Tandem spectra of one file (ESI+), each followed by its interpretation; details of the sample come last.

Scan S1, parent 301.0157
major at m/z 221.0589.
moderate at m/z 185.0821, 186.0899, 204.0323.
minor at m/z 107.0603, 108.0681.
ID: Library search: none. Formula candidates: C10H10ClN4O3S+ (96% of fragment height). Mass differences fit SO3 to 221.0589. tR 0.7 min.

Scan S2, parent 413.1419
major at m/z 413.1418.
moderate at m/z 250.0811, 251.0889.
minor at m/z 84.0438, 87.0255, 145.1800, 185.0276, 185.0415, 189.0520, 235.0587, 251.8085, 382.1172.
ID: [M+Na]+ of C17H26O10; a weak lead is COc1cc(CC(O)CO)cc(OC)c1OC1OC(CO)C(O)C(O)C1O or something close to it. Estimated probability 0.62. tR 0.7 min.
Peak assignments: 185.0415 C6H10NaO5+; 189.0520 C9H10NaO3+; 235.0587 C10H12NaO5+ (C7H14O5 lost); 250.0811 C11H15NaO5+•; 251.0889 C11H16NaO5+ (C6H10O5 lost); 413.1418 C17H26NaO10+ (precursor)
Possible structures for C17H26O10 [M+Na]+ (probability): COc1cc(CC(O)CO)cc(OC)c1OC1OC(CO)C(O)C(O)C1O (0.62); not listed (0.38)

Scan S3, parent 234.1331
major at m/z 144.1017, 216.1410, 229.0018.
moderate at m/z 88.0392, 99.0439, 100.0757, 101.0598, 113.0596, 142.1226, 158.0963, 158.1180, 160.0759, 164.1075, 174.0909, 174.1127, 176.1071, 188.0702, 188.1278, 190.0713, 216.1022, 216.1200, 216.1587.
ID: The ion is C10H20NO5+. A better scan would help confirm this. tR 0.7 min.

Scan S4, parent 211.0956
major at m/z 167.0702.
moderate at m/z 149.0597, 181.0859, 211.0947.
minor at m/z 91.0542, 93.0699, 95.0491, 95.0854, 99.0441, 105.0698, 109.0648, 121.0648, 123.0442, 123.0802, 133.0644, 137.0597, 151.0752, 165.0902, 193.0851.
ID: Best ion formula, uncertain: C11H15O4+. A better scan would help confirm this. Estimated probability 0.77. tR 0.7 min.
Peak assignments: 93.0699 C7H9+ (C4H6O4 lost); 121.0648 C8H9O+ (C3H6O3 lost); 137.0597 C8H9O2+ (C3H6O2 lost); 149.0597 C9H9O2+ (C2H6O2 lost); 167.0702 C9H11O3+ (C2H4O lost); 181.0859 C10H13O3+ (CH2O lost); 193.0851 C11H13O3+ (H2O lost); 211.0947 C11H15O4+ (precursor)

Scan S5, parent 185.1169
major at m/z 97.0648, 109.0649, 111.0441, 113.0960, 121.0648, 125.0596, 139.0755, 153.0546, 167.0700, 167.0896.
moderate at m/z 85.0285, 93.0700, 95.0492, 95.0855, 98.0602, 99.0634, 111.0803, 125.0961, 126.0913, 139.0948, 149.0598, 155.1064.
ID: C10H17O3+; most likely C10H16O3 as [M+H]+. No structure assigned. A better scan would help confirm this. Estimated probability 0.86. tR 0.7 min.
Peak assignments: 85.0285 C4H5O2+ (C6H12O lost); 93.0700 C7H9+ (C3H8O3 lost); 95.0492 C6H7O+ (C4H10O2 lost); 95.0855 C7H11+ (C3H6O3 lost); 97.0648 C6H9O+ (C4H8O2 lost); 109.0649 C7H9O+ (C3H8O2 lost); 111.0441 C6H7O2+ (C4H10O lost); 111.0803 C7H11O+ (C3H6O2 lost); 113.0960 C7H13O+ (C3H4O2 lost); 121.0648 C8H9O+ (C2H8O2 lost); 125.0596 C7H9O2+ (C3H8O lost); 125.0961 C8H13O+ (C2H4O2 lost); 139.0755 C8H11O2+ (C2H6O lost); 155.1064 C9H15O2+ (CH2O lost)

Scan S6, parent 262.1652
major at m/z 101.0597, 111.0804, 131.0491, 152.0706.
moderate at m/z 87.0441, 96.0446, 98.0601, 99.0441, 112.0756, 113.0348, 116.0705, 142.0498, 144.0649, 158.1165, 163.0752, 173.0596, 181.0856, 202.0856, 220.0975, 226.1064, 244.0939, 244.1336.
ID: Best ion formula, uncertain: C12H24NO5+. A better scan would help confirm this. Estimated probability 0.78. tR 0.7 min.
Peak assignments: 87.0441 C4H7O2+ (C8H17NO3 lost); 96.0446 C5H6NO+ (C7H18O4 lost); 98.0601 C5H8NO+ (C7H16O4 lost); 99.0441 C5H7O2+ (C7H17NO3 lost); 101.0597 C5H9O2+ (C7H15NO3 lost); 111.0804 C7H11O+ (C5H13NO4 lost); 112.0756 C6H10NO+ (C6H14O4 lost); 116.0705 C5H10NO2+ (C7H14O3 lost); 131.0491 C9H7O+ (C3H17NO4 lost); 142.0498 C6H8NO3+ (C6H16O2 lost); 144.0649 C6H10NO3+ (C6H14O2 lost); 163.0752 C10H11O2+ (C2H13NO3 lost); 181.0856 C10H13O3+ (C2H11NO2 lost)

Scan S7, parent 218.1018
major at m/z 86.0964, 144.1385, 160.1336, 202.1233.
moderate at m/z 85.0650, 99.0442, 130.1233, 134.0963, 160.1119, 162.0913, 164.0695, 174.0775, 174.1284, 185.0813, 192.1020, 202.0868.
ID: Best ion formula, uncertain: C9H16NO5+. A better scan would help confirm this. Some main peaks are unassigned, so the spectrum may be mixed. tR 0.7 min.

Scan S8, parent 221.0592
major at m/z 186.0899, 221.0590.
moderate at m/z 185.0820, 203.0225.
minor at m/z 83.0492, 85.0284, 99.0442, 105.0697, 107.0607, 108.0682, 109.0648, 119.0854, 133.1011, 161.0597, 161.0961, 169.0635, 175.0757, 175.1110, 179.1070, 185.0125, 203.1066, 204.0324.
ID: C10H10ClN4+; most likely C10H9ClN4 as [M+H]+. No structure assigned. A better scan would help confirm this. Estimated probability 0.84. tR 0.7 min.
Peak assignments: 107.0607 C6H7N2+ (C4H3ClN2 lost); 185.0820 C10H9N4+ (HCl lost); 186.0899 C10H10N4+•; 204.0324 C10H7ClN3+ (NH3 lost); 221.0590 C10H10ClN4+ (precursor)

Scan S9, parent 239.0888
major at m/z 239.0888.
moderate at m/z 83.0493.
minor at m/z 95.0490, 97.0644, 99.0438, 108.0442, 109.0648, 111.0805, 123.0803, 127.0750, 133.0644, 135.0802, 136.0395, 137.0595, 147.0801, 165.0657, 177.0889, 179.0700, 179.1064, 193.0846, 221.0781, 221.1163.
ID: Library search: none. No confident formula. Mass differences fit H2O to 221.0781. Small ions: 123.0803 C8H11O+, 111.0805 C7H11O+, 109.0648 C7H9O+, 108.0442 C6H6NO+, 95.0490 C6H7O+, 83.0493 C5H7O+. tR 0.8 min.

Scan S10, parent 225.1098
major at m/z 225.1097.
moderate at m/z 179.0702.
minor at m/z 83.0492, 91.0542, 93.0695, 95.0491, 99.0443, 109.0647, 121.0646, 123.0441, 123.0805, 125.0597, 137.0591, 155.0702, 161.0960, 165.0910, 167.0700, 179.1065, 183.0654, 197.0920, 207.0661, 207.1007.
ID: Best ion formula, uncertain: C10H18NaO4+. A better scan would help confirm this. Estimated probability 0.76. tR 0.8 min.
Peak assignments: 83.0492 C5H7O+ (C5H11NaO3 lost); 91.0542 C7H7+ (C3H11NaO4 lost); 93.0695 C7H9+ (C3H9NaO4 lost); 95.0491 C6H7O+ (C4H11NaO3 lost); 99.0443 C5H7O2+ (C5H11NaO2 lost); 109.0647 C7H9O+ (C3H9NaO3 lost); 121.0646 C8H9O+ (C2H9NaO3 lost); 123.0441 C7H7O2+ (C3H11NaO2 lost); 123.0805 C8H11O+ (C2H7NaO3 lost); 125.0597 C7H9O2+ (C3H9NaO2 lost); 137.0591 C8H9O2+ (C2H9NaO2 lost); 155.0702 C8H11O3+ (C2H7NaO lost); 165.0910 C10H13O2+ (H5NaO2 lost); 225.1097 C10H18NaO4+ (precursor)

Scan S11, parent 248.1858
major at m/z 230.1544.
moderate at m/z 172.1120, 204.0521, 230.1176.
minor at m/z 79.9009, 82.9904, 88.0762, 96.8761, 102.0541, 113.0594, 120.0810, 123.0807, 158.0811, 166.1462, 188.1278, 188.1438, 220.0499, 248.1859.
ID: Best ion formula, uncertain: C12H26NO4+. A better scan would help confirm this. tR 0.8 min.

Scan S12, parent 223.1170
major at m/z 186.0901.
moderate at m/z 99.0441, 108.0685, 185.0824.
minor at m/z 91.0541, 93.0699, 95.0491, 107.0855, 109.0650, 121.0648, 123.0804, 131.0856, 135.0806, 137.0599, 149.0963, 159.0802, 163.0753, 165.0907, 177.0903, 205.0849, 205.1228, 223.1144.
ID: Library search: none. No confident formula. Small ions: 135.0806 C9H11O+, 93.0699 C7H9+. tR 0.8 min.

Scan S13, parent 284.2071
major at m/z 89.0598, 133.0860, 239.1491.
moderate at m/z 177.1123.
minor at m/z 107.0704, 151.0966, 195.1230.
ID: [M+NH4]+ of C12H26O6; best candidate, uncertain: 3,6,9,12,15-Pentaoxaheptadecan-1-ol, CCOCCOCCOCCOCCOCCO. Estimated probability 0.55. tR 0.8 min.
Peak assignments: 89.0598 C4H9O2+ (C8H21NO4 lost); 133.0860 C6H13O3+ (C6H17NO3 lost); 151.0966 C6H15O4+ (C6H15NO2 lost); 195.1230 C8H19O5+ (C4H11NO lost); 239.1491 C10H23O6+ (C2H7N lost)
Possible structures for C12H26O6 [M+NH4]+ (probability): 3,6,9,12,15-Pentaoxaheptadecan-1-ol, CCOCCOCCOCCOCCOCCO (0.55); not listed (0.45)

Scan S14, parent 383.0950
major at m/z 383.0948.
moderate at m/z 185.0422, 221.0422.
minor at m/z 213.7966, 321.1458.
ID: C15H20NaO10+; most likely C15H20O10 as [M+Na]+. No structure assigned. Estimated probability 0.79. tR 0.8 min.
Peak assignments: 185.0422 C6H10NaO5+ (C9H10O5 lost); 221.0422 C9H10NaO5+ (C6H10O5 lost); 383.0948 C15H20NaO10+ (precursor)
Possible structures for C15H20O10 [M+Na]+ (probability): Glucosyringic acid, COc1cc(C(=O)O)cc(OC)c1OC1OC(CO)C(O)C(O)C1O (0.08); Benzoic acid + 1O, 2MeO, O-Hex, COc1cc(C(=O)OC2OC(CO)C(O)C(O)C2O)cc(OC)c1O (0.07); COc1cc(C(=O)OC2OC(CO)C(O)C(O)C2O)cc(O)c1OC (0.07); COc1cc(C(=O)O)c(OC)cc1OC1OC(CO)C(O)C(O)C1O (in silico) (0.07); not listed (0.71)

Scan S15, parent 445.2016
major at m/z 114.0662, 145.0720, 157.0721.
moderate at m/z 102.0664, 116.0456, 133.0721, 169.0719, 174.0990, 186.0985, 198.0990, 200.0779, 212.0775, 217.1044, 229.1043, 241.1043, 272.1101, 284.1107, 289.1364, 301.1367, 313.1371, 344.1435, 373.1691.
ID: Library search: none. Formula candidates: C21H29N6O3S+ (100% of fragment height). Small ions: 169.0719 C6H9N4O2+, 114.0662 C4H8N3O+, 102.0664 C3H8N3O+. tR 0.8 min.

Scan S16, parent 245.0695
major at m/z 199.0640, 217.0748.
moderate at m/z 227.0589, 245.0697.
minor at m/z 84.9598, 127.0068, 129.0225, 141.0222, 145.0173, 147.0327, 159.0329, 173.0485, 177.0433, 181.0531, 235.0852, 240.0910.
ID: Likely metal adduct ion. Estimated probability 0.85. tR 0.9 min.

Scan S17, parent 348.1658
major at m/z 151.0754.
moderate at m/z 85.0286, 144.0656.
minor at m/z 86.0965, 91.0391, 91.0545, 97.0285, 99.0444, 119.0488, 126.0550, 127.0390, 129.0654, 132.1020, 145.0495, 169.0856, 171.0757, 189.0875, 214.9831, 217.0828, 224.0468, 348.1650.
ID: Best ion formula, uncertain: C15H26NO8+. Estimated probability 0.90. tR 0.9 min.
Peak assignments: 85.0286 C4H5O2+; 97.0285 C5H5O2+; 151.0754 C9H11O2+ (C6H15NO6 lost); 348.1650 C15H26NO8+ (precursor)

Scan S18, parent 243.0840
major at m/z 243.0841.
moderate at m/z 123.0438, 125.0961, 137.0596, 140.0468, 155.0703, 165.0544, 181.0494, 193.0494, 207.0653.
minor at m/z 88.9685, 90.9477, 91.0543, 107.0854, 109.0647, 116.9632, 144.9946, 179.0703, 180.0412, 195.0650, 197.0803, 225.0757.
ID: Best ion formula, uncertain: C9H16NaO6+. This ion alone may not settle the call. Estimated probability 0.74. tR 0.9 min.
Peak assignments: 91.0543 C7H7+ (C2H9NaO6 lost); 107.0854 C8H11+ (CH5NaO6 lost); 109.0647 C7H9O+ (C2H7NaO5 lost); 123.0438 C7H7O2+ (C2H9NaO4 lost); 125.0961 C8H13O+ (CH3NaO5 lost); 137.0596 C8H9O2+ (CH7NaO4 lost); 140.0468 C7H8O3+•; 155.0703 C8H11O3+ (CH5NaO3 lost); 165.0544 C9H9O3+ (H7NaO3 lost); 243.0841 C9H16NaO6+ (precursor)

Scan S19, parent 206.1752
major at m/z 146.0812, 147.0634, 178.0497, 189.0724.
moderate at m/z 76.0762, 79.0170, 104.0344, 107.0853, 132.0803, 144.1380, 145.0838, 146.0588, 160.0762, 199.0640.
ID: Best ion formula, uncertain: C10H24NO3+. A better scan would help confirm this. tR 0.9 min.

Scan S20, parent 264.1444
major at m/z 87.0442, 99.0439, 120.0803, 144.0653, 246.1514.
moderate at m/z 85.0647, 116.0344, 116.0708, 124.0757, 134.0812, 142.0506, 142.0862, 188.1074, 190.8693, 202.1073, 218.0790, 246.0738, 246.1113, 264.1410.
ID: C11H22NO6+; most likely C11H21NO6 as [M+H]+. No structure assigned. Estimated probability 0.79. tR 0.9 min.
Peak assignments: 85.0647 C5H9O+ (C6H13NO5 lost); 87.0442 C4H7O2+ (C7H15NO4 lost); 99.0439 C5H7O2+ (C6H15NO4 lost); 116.0344 C4H6NO3+ (C7H16O3 lost); 116.0708 C5H10NO2+ (C6H12O4 lost); 120.0803 C8H10N+ (C3H12O6 lost); 124.0757 C7H10NO+ (C4H12O5 lost); 134.0812 C5H12NO3+ (C6H10O3 lost); 142.0506 C6H8NO3+ (C5H14O3 lost); 142.0862 C7H12NO2+ (C4H10O4 lost); 144.0653 C6H10NO3+ (C5H12O3 lost); 202.1073 C9H16NO4+ (C2H6O2 lost)
Possible structures for C11H21NO6 [M+H]+ (probability): CC(C)(CO)C(O)C(=O)NCCC(=O)OCCO (in silico) (0.17); not listed (0.83)

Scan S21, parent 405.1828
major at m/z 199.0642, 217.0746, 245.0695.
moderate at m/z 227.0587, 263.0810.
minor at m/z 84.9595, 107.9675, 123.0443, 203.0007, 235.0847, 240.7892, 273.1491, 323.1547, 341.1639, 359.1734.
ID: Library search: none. Formula candidates: C21H26FN2O5+ (84% of fragment height). tR 0.9 min.

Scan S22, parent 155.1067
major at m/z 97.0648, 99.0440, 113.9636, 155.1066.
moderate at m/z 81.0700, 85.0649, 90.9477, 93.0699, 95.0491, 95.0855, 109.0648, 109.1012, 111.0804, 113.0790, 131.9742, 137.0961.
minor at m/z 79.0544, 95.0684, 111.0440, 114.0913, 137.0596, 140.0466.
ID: C9H15O2+; most likely C9H14O2 as [M+H]+. No structure assigned. Estimated probability 0.85. tR 1.0 min.
Peak assignments: 79.0544 C6H7+ (C3H8O2 lost); 81.0700 C6H9+ (C3H6O2 lost); 85.0649 C5H9O+ (C4H6O lost); 93.0699 C7H9+ (C2H6O2 lost); 95.0491 C6H7O+ (C3H8O lost); 95.0855 C7H11+ (C2H4O2 lost); 97.0648 C6H9O+ (C3H6O lost); 99.0440 C5H7O2+ (C4H8 lost); 109.0648 C7H9O+ (C2H6O lost); 109.1012 C8H13+ (CH2O2 lost); 111.0440 C6H7O2+ (C3H8 lost); 111.0804 C7H11O+ (C2H4O lost); 137.0961 C9H13O+ (H2O lost); 155.1066 C9H15O2+ (precursor)

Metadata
Study organism: Homo sapiens
Instrument: Q Exactive
Material: surface swab
Extract: ethanol
Setting: house
Study: Homechem LCMS data
